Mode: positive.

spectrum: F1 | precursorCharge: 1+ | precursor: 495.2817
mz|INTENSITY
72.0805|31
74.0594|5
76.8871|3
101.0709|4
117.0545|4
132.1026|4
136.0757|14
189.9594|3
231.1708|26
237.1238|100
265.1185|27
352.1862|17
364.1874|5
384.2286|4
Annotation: Main product ions: 237.1238 C12H17N2O3+, 72.0805 C4H10N+. C24H39N4O7+; most likely C24H38N4O7 as [M+H]+. No structure assigned. Estimated probability 0.76. Observed at 244 s.

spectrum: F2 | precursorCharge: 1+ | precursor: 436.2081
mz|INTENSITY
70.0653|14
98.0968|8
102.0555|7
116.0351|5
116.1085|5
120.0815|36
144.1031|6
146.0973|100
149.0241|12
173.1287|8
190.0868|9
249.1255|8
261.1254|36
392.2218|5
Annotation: By mass alone: 173.1287 C8H17N2O2+, 98.0968 C6H12N+, 70.0653 C4H8N+. No formula scored well. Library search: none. Observed at 244 s.

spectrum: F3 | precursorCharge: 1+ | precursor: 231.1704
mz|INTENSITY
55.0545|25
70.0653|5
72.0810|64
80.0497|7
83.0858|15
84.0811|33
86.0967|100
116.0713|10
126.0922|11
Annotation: Peaks explained: 86.0967 C5H12N+, 72.0810 C4H10N+. Tentatively ValylIsoleucine, CCC(C)C(NC(=O)C(N)C(C)C)C(=O)O or a related isomer (C11H22N2O3, [M+H]+). Likely class: Carboxylic acids and derivatives. Estimated probability 0.52. Observed at 232 s.

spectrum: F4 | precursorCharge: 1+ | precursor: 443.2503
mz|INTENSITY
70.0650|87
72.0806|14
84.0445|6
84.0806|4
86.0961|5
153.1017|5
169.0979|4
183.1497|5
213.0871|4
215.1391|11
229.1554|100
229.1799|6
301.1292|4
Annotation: Fragment formulas: 229.1799 C13H25O3+, 215.1391 C10H19N2O3+, 153.1017 C8H13N2O+, 84.0445 C4H6NO+, 72.0806 C4H10N+, 70.0650 C4H8N+. C20H35N4O7+; most likely C20H34N4O7 as [M+H]+. No structure assigned. Estimated probability 0.96. Observed at 209 s.
Candidates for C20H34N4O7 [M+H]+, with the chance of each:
CC(C)CC(NC(=O)C1CCCN1C(=O)C(NC(=O)C(N)CC(=O)O)C(C)C)C(=O)O (in silico) 7%
CCC(C)C(NC(=O)C1CCCN1C(=O)C(NC(=O)C(N)CC(=O)O)C(C)C)C(=O)O (in silico) 4%
none of these 89%

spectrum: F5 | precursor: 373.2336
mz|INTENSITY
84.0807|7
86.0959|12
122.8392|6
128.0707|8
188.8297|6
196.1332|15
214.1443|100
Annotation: Ion formula probably C18H33N2O6+. Estimated probability 0.51. Observed at 250 s.

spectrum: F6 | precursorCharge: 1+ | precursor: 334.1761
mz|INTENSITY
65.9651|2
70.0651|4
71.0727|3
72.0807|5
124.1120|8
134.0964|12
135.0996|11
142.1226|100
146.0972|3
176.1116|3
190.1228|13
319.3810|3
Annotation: Main product ions: 190.1228 C12H16NO+, 142.1226 C8H16NO+. Ion formula probably C17H24N3O4+. Estimated probability 0.61. Observed at 229 s.

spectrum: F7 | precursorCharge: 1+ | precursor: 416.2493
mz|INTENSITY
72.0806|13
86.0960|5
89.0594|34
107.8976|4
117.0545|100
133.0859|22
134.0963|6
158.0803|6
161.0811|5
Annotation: Fragments: 161.0811 C7H13O4+, 158.0803 C7H12NO3+, 133.0859 C6H13O3+, 117.0545 C5H9O3+, 89.0594 C4H9O2+. [M+NH4]+ of C17H34O10; best candidate, uncertain: COC(=O)COCCOCCOCCOCCOCCOCCOCCO. Likely class: Carboxylic acids and derivatives. Estimated probability 0.68. Observed at 245 s.
Candidates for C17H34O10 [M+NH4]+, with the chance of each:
COC(=O)COCCOCCOCCOCCOCCOCCOCCO 68%
O=C(O)CCOCCOCCOCCOCCOCCOCCOCCO 4%
none of these 28%

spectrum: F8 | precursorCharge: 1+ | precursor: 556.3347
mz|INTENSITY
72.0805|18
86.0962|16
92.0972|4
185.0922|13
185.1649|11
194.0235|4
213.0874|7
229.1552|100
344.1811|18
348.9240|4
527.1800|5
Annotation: Peaks explained: 344.1811 C15H26N3O6+, 229.1552 C11H21N2O3+, 86.0962 C5H12N+, 72.0805 C4H10N+. Ion formula probably C26H46N5O8+. Estimated probability 0.68. Observed at 257 s.

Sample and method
Sample origin: Amycolatopsis japonicum
MS platform: Orbitrap ID-X
Preparation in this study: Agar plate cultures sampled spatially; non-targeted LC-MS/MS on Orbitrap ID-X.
Setting: agar plate
Project: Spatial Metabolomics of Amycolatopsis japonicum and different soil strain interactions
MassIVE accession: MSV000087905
